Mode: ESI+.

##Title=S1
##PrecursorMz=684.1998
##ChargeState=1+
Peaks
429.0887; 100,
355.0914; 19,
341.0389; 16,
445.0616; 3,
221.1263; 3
Reads as siloxane background ion. Confidence 0.95. Retention time: 21.5 min.

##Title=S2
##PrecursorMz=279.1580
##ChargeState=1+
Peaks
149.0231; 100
Ion C16H23O4+, likely [M+H]+ of C16H22O4; structure open. Confidence 0.77. Retention time: 16.5 min.
Assigned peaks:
m/z 149.0231 C8H5O3+ (C8H18O lost)
Chance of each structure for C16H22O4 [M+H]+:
Dibutyl phthalate, CCCCOC(=O)c1ccccc1C(=O)OCCCC 0.27
Diisobutyl phthalate, CC(C)COC(=O)c1ccccc1C(=O)OCC(C)C 0.06
Octyl hydrogen phthalate, CCCCCCCCOC(=O)c1ccccc1C(=O)O 0.05
other 0.62

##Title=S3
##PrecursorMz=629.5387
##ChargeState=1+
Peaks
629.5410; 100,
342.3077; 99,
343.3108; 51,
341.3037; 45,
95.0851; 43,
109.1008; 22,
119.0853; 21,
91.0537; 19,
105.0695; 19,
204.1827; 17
Tentative composition C41H71O4+. Likely class: Glycerolipids. The selected precursor is its M+2 isotope peak. Confidence 0.88. Retention time: 16.9 min.

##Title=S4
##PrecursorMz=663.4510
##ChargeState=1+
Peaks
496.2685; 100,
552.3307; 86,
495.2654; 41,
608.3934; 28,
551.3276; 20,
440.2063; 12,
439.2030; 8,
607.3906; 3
Likely Tris(2,4-di-tert-butylphenyl)phosphate, CC(C)(C)c1ccc(OP(=O)(Oc2ccc(C(C)(C)C)cc2C(C)(C)C)Oc2ccc(C(C)(C)C)cc2C(C)(C)C)c(C(C)(C)C)c1 (C42H63O4P, [M+H]+). Much of the strong signal is not assigned to this ion. Retention time: 20.9 min.

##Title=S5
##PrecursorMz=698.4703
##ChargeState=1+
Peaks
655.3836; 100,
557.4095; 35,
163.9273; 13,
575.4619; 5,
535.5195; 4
Tentative composition C36H70NNaO8P+. Much of the strong signal is not assigned to this ion. Retention time: 17.7 min.

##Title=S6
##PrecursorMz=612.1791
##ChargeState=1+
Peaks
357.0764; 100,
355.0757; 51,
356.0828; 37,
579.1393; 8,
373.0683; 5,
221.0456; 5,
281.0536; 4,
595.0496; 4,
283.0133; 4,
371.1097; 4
Ranked ion formulas (unconfirmed): C29H30N3O12+, score 0.09. Retention time: 20.2 min.

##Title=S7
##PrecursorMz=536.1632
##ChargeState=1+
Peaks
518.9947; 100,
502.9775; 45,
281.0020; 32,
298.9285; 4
Reads as siloxane background ion. A better scan would help confirm this. Confidence 0.93. Retention time: 18.5 min.

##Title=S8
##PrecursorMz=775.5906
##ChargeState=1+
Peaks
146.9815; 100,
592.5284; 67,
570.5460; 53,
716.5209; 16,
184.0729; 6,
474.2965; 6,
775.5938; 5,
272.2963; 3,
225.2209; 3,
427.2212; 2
Tentative composition C42H84N2O8P+. Another ion of the same compound would help confirm this. Confidence 0.66. Retention time: 19.1 min.
Assigned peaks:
m/z 775.5938 C42H84N2O8P+ (precursor)
m/z 716.5209 C39H75NO8P+ (C3H9N lost)
m/z 592.5284 C37H70NO4+ (C5H14NO4P lost)
m/z 570.5460 C35H72NO4+
m/z 474.2965 C24H45NO6P+
m/z 184.0729 C5H15NO4P+

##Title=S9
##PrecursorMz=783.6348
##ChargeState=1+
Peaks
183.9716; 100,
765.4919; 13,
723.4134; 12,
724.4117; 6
Ion formula C45H88N2O6P+; adduct and structure open. A better scan would help confirm this. Much of the strong signal is not assigned to this ion. Retention time: 20.3 min.

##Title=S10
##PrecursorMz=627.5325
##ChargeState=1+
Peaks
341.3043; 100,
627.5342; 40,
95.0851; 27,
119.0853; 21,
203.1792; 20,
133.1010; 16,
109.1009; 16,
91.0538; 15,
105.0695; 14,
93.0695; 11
Tentative composition C41H71O4+. Retention time: 16.6 min.
Assigned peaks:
m/z 627.5342 C41H71O4+ (precursor)
m/z 341.3043 C21H41O3+
m/z 203.1792 C15H23+
m/z 133.1010 C10H13+
m/z 119.0853 C9H11+
m/z 109.1009 C8H13+
m/z 105.0695 C8H9+
m/z 95.0851 C7H11+
m/z 93.0695 C7H9+
m/z 91.0538 C7H7+

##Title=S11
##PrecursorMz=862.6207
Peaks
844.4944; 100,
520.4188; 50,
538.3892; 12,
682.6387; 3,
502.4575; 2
Ion formula C46H88NO13+; adduct and structure open. A better scan would help confirm this. Much of the strong signal is not assigned to this ion. Retention time: 18.0 min.

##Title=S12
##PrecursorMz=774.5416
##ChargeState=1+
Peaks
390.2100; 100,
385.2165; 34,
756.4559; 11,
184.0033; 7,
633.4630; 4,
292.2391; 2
Ion formula C45H77NO7P+; adduct and structure open. A better scan would help confirm this. Confidence 0.97. Retention time: 19.5 min.
Assigned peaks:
m/z 385.2165 C27H29O2+

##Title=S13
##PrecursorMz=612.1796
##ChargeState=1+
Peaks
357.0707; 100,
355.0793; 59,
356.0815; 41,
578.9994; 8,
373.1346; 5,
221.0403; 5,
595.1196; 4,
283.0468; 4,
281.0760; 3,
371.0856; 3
Ranked ion formulas (unconfirmed): C29H30N3O12+, score 0.13. Retention time: 20.0 min.

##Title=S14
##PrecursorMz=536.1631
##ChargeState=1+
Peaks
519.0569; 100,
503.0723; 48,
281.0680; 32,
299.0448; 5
Reads as siloxane background ion. A better scan would help confirm this. Confidence 0.93. Retention time: 18.4 min.

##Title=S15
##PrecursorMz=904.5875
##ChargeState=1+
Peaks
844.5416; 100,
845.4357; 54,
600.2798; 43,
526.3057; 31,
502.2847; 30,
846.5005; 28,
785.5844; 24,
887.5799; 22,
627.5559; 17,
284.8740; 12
A weak lead: PI 38:4, C47H83O13P, [M+NH4]+. Retention time: 16.9 min.

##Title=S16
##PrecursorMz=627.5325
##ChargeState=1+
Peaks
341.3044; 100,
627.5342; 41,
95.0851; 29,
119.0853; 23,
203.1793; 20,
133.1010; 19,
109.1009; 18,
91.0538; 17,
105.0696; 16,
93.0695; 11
Tentative composition C41H71O4+. Retention time: 16.8 min.
Assigned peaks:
m/z 627.5342 C41H71O4+ (precursor)
m/z 341.3044 C21H41O3+
m/z 203.1793 C15H23+
m/z 133.1010 C10H13+
m/z 119.0853 C9H11+
m/z 109.1009 C8H13+
m/z 105.0696 C8H9+
m/z 95.0851 C7H11+
m/z 93.0695 C7H9+
m/z 91.0538 C7H7+

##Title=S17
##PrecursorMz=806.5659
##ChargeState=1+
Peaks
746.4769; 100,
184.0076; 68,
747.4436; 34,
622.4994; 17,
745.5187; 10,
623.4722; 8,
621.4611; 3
Tentative composition C46H81NO8P+. A better scan would help confirm this. Much of the strong signal is not assigned to this ion. Retention time: 17.2 min.

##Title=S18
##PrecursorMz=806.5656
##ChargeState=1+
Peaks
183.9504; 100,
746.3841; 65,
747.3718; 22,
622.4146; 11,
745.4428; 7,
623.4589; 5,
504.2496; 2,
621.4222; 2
Tentative composition C46H81NO8P+. Much of the strong signal is not assigned to this ion. Retention time: 17.6 min.

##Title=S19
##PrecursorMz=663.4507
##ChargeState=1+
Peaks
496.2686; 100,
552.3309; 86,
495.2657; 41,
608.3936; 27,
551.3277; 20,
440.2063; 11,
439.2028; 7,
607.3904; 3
Likely Tris(2,4-di-tert-butylphenyl)phosphate, CC(C)(C)c1ccc(OP(=O)(Oc2ccc(C(C)(C)C)cc2C(C)(C)C)Oc2ccc(C(C)(C)C)cc2C(C)(C)C)c(C(C)(C)C)c1 (C42H63O4P, [M+H]+). Retention time: 20.7 min.

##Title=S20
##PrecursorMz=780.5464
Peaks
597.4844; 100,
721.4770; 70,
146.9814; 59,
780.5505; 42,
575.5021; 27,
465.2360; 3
Ion C42H80NNaO8P+, likely [M+Na]+ of C42H80NO8P; structure open. Likely class: Glycerophospholipids. Confidence 0.83. Retention time: 18.6 min.
Assigned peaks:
m/z 780.5505 C42H80NNaO8P+ (precursor)
m/z 721.4770 C39H71NaO8P+ (C3H9N lost)
m/z 146.9814 C2H5NaO4P+

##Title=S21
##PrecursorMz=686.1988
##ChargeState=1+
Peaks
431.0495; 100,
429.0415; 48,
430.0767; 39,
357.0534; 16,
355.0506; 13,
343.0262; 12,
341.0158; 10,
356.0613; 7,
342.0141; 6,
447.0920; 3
Reads as siloxane background ion. A better scan would help confirm this. Confidence 0.93. Retention time: 21.3 min.

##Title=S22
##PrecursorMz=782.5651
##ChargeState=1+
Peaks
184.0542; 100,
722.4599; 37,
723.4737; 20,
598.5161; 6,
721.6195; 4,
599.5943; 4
Tentative composition C44H81NO8P+. A better scan would help confirm this. Much of the strong signal is not assigned to this ion. Retention time: 18.6 min.

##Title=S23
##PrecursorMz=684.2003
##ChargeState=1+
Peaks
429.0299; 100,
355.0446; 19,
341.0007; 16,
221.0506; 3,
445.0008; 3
Reads as siloxane background ion. A better scan would help confirm this. Confidence 0.93. Retention time: 21.3 min.

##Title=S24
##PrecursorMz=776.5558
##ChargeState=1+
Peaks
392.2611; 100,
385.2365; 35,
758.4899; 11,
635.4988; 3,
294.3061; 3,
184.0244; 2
Ion formula C45H79NO7P+; adduct and structure open. A better scan would help confirm this. Confidence 0.97. Retention time: 21.2 min.
Assigned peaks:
m/z 385.2365 C24H33O4+

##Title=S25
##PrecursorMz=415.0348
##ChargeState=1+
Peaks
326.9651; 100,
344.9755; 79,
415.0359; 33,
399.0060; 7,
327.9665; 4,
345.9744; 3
Reads as inorganic or metal-containing ion. Confidence 0.80. Retention time: 18.4 min.

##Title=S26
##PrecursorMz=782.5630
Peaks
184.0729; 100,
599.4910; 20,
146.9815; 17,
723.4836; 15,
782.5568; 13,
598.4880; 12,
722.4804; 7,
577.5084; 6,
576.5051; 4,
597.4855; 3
Tentative composition C42H82NNaO8P+. Confidence 0.64. Retention time: 18.8 min.
Assigned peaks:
m/z 782.5568 C42H82NNaO8P+ (precursor)
m/z 146.9815 C2H5NaO4P+

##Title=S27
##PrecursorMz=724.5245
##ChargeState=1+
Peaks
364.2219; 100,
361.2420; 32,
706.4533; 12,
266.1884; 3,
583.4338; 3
Tentative composition C41H75NO7P+. A better scan would help confirm this. Retention time: 19.8 min.

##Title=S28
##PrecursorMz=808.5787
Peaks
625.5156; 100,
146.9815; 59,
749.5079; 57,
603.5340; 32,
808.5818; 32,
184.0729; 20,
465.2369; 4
Tentative composition C44H84NNaO8P+. Likely class: Glycerophospholipids. Confidence 0.64. Retention time: 20.9 min.
Assigned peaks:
m/z 808.5818 C44H84NNaO8P+ (precursor)
m/z 749.5079 C41H75NaO8P+ (C3H9N lost)
m/z 146.9815 C2H5NaO4P+

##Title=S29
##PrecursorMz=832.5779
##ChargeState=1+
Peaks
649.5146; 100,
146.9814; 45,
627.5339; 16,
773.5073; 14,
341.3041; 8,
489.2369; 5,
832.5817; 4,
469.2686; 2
A weak lead: PC 38:4, C46H84NO8P, [M+Na]+. Confidence 0.50. Retention time: 20.5 min.
Assigned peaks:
m/z 832.5817 C46H84NNaO8P+ (precursor)
m/z 773.5073 C43H75NaO8P+ (C3H9N lost)
m/z 489.2369 C25H39NaO6P+
m/z 341.3041 C21H41O3+
m/z 146.9814 C2H5NaO4P+

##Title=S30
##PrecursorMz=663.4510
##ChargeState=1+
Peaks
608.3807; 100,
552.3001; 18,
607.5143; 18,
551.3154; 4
Ion formula C42H64O4P+; adduct and structure open. A better scan would help confirm this. Much of the strong signal is not assigned to this ion. Retention time: 20.9 min.

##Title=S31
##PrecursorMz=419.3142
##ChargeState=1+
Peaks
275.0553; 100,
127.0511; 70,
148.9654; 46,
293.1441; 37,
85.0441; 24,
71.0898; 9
Ion formula C26H43O4+; adduct and structure open. A better scan would help confirm this. Much of the strong signal is not assigned to this ion. Retention time: 16.5 min.

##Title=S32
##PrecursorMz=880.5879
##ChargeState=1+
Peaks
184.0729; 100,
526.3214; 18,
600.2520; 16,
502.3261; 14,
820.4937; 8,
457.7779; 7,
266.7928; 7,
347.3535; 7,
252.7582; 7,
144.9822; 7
Tentative composition C45H87NO13P+. A better scan would help confirm this. Confidence 0.69. Retention time: 17.1 min.
Assigned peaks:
m/z 184.0729 C5H15NO4P+

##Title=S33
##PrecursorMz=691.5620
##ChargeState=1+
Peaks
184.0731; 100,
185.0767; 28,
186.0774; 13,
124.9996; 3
Reads as inorganic or metal-containing ion. A better scan would help confirm this. Confidence 0.78. Retention time: 16.8 min.

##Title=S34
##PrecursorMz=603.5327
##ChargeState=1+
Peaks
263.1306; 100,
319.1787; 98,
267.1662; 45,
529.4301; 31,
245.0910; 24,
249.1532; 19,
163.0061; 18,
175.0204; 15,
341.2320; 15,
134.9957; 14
Ion formula C39H71O4+; adduct and structure open. A better scan would help confirm this. Much of the strong signal is not assigned to this ion. Retention time: 17.1 min.

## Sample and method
Source: Homo sapiens
MS platform: LTQ Velos ETD
Material: blood plasma
Method: LC-MS/MS lipidomics positive mode
Clinical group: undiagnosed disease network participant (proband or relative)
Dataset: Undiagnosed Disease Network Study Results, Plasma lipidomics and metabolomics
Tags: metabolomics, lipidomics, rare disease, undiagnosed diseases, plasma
